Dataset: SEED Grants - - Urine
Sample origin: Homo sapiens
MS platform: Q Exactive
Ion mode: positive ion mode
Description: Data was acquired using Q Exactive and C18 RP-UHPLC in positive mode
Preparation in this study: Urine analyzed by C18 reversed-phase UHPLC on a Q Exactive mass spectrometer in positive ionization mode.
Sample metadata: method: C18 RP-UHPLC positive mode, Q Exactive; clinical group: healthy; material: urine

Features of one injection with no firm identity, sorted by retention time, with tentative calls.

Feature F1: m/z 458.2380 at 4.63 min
135.1168 999 C10H15+
187.1481 764 C14H19+
95.0855 696 C7H11+
247.1691 673 C16H23O2+
81.0700 617 C6H9+
93.0699 587 C7H9+
85.0284 422 C4H5O2+
107.0855 358 C8H11+
87.0441 354 C4H7O2+
145.1012 327 C11H13+
137.1324 301 C10H17+
131.0854 280 C10H11+
149.1326 272 C11H17+
229.1588 258 C16H21O+
133.1011 251 C10H13+
211.1484 233 C16H19+
79.0544 215 C6H7+
67.0546 206 C5H7+
115.0390 204 C5H7O3+
169.1011 204 C13H13+
185.1325 195 C14H17+
109.1011 194 C8H13+
105.0699 181 C8H9+
159.1169 174 C12H15+
119.0855 172 C9H11+
111.0440 165 C6H7O2+
91.0542 150 C7H7+
121.1014 135 C9H13+
117.0698 122 C9H9+
201.1635 119 C15H21+
219.1746 113 C15H23O+
85.0648 111 C5H9O+
162.1126 109 C7H16NO3+
187.1120 109 C13H15O+
147.1166 103 C11H15+
201.1275 98 C14H17O+
Annotation: Ion formula probably C22H36NO9+. Confidence 0.63.

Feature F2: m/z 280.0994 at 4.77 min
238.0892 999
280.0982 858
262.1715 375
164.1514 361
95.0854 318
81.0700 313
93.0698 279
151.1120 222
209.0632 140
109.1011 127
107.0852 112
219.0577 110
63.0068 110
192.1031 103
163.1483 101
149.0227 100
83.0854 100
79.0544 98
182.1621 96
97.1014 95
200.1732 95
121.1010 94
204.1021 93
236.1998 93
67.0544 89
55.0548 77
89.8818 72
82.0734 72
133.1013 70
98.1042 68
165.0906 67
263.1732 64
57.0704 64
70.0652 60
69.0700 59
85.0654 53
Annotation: Losses from the precursor: C2H2O to 238.0892. Fragments with one fitting formula: 151.1120 C10H15O+, 133.1013 C10H13+, 121.1010 C9H13+, 109.1011 C8H13+, 107.0852 C8H11+, 97.1014 C7H13+, 95.0854 C7H11+, 93.0698 C7H9+, 85.0654 C5H9O+, 83.0854 C6H11+, 81.0700 C6H9+, 79.0544 C6H7+, 70.0652 C4H8N+, 69.0700 C5H9+, 67.0544 C5H7+, 57.0704 C4H9+, 55.0548 C4H7+.

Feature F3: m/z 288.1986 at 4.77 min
226.2166 999 C14H28NO+ loss of CH2OS
95.0854 284 C7H11+ loss of C8H19NO2S
151.1478 263 C11H19+ loss of C4H11NO2S
271.1711 222
81.0701 221 C6H9+
203.0702 219
227.2202 206
109.1012 161 C8H13+ loss of C7H17NO2S
134.0448 122
175.1478 102 C13H19+ loss of C2H11NO2S
270.2402 100
85.0284 64 C4H5O2+
147.1168 57 C11H15+ loss of C4H15NO2S
67.0547 56 C5H7+
61.0400 55
119.0855 53 C9H11+ loss of C6H19NO2S
107.0856 46 C8H11+ loss of C7H19NO2S
93.0699 46 C7H9+ loss of C8H21NO2S
149.1324 45 C11H17+ loss of C4H13NO2S
105.0697 43 C8H9+ loss of C7H21NO2S
57.0703 41 C4H9+
133.1012 41 C10H13+ loss of C5H17NO2S
123.1164 40
69.0700 36
83.0857 35
243.1744 32
91.0542 30
97.1016 30
79.0542 28
187.9452 28
86.0968 27
105.0972 25
69.8991 21
Annotation: Ion formula probably C15H30NO2S+. Confidence 0.63.

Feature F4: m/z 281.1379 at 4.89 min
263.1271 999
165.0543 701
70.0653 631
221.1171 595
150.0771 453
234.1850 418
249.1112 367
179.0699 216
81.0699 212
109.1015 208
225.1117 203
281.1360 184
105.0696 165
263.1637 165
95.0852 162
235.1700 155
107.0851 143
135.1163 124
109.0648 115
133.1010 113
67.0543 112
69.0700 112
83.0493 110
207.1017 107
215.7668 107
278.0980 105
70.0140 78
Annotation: Losses from the precursor: H2O to 263.1271, CH4O to 249.1112, C2H4O2 to 221.1171. Fragments with one fitting formula: 135.1163 C10H15+, 133.1010 C10H13+, 109.1015 C8H13+, 109.0648 C7H9O+, 107.0851 C8H11+, 105.0696 C8H9+, 95.0852 C7H11+, 83.0493 C5H7O+, 81.0699 C6H9+, 70.0653 C4H8N+, 69.0700 C5H9+, 67.0543 C5H7+.

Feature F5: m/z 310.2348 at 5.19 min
85.0284 999 C4H5O2+
209.1173 419
310.2362 250 C16H33NNaO3+ precursor
81.0698 124 C6H9+
121.1011 85 C9H13+ loss of C7H20NNaO3
93.0700 76 C7H9+
119.0853 74 C9H11+ loss of C7H22NNaO3
306.9149 72
61.0400 71
126.0907 67 C7H12NO+ loss of C9H21NaO2
123.1165 67 C9H15+ loss of C7H18NNaO3
60.0811 65 C3H10N+
105.0696 62 C8H9+
114.0914 56 C6H12NO+ loss of C10H21NaO2
91.0532 54 C7H7+
221.0541 54
95.0856 54 C7H11+
206.7942 54
Annotation: Ion formula probably C16H33NNaO3+. This ion alone may not settle the call. Confidence 0.74.

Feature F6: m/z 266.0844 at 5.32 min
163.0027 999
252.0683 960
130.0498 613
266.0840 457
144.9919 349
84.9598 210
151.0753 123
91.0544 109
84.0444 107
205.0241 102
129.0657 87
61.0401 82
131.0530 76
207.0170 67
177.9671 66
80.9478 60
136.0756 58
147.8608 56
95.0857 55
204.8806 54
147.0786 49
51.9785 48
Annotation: Fragments with one fitting formula: 136.0756 C8H10NO+, 130.0498 C5H8NO3+, 129.0657 C5H9N2O2+, 95.0857 C7H11+, 91.0544 C7H7+, 84.0444 C4H6NO+.

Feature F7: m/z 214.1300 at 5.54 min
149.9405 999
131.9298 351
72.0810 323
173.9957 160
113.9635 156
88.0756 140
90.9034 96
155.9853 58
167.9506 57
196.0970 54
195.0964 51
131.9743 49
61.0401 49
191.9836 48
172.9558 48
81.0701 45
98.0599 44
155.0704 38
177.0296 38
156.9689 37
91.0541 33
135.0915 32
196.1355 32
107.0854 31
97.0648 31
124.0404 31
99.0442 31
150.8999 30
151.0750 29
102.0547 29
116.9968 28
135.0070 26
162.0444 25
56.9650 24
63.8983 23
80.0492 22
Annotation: Fragments with one fitting formula: 72.0810 C4H10N+.

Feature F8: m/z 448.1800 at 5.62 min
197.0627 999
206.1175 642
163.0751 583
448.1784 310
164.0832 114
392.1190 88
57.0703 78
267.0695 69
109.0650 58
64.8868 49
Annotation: Fragments with one fitting formula: 109.0650 C7H9O+, 57.0703 C4H9+.

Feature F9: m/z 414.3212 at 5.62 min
414.3211 999 C23H44NO5+ precursor
119.0857 543 C9H11+
95.0857 498 C7H11+
109.1012 258 C8H13+
81.0699 229 C6H9+
97.1011 225 C7H13+
123.1168 184 C9H15+
111.1167 168 C8H15+
137.1324 150 C10H17+
211.2052 144 C14H27O+
69.0701 134 C5H9+
85.0285 86 C4H5O2+
193.1947 78 C14H25+
83.0857 74 C6H11+
60.0813 63 C3H10N+
355.2478 45 C20H35O5+ loss of C3H9N
67.0547 44 C5H7+
365.0316 37
283.0644 36
55.0547 35 C4H7+
61.9664 29
Annotation: The ion is C23H44NO5+. Confidence 1.00.

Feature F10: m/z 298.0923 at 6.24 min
266.0665 999 C13H16NOS2+ loss of CH4O
298.0923 851 C14H20NO2S2+ precursor
61.0401 503
210.0039 333 C9H8NOS2+ loss of C5H12O
218.0635 192 C12H12NOS+ loss of C2H8OS
219.0703 176 C12H13NOS+•
251.0436 157 C12H13NOS2+•
190.0686 91 C11H12NS+ loss of C3H8O2S
114.0659 89
238.0720 80 C12H16NS2+ loss of C2H4O2
267.0708 73
136.0616 71
57.0705 69 C4H9+
233.0867 53
71.0491 51 C4H7O+
146.0595 43 C9H8NO+ loss of C5H12OS2
286.8004 40
127.9693 39
177.2054 34
Annotation: C14H20NO2S2+; most likely C14H19NO2S2 as [M+H]+. No structure assigned. Confidence 0.83.

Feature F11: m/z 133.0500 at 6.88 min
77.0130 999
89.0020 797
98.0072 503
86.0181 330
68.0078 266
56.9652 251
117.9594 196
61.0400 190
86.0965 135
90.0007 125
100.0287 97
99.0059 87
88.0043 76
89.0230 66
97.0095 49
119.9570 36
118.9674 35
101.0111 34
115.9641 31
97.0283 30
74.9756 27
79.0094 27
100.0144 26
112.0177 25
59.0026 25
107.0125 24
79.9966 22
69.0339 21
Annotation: Fragments with one fitting formula: 89.0230 C3H5O3+.

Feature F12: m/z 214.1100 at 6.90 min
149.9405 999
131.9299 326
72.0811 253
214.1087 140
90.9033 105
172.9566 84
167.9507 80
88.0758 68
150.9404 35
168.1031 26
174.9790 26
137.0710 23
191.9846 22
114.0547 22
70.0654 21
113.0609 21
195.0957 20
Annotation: Fragments with one fitting formula: 72.0811 C4H10N+.

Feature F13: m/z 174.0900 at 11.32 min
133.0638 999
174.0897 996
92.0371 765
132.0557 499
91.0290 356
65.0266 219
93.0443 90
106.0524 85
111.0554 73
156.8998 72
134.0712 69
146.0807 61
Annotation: Fragments with one fitting formula: 134.0712 C7H8N3+, 132.0557 C7H6N3+.
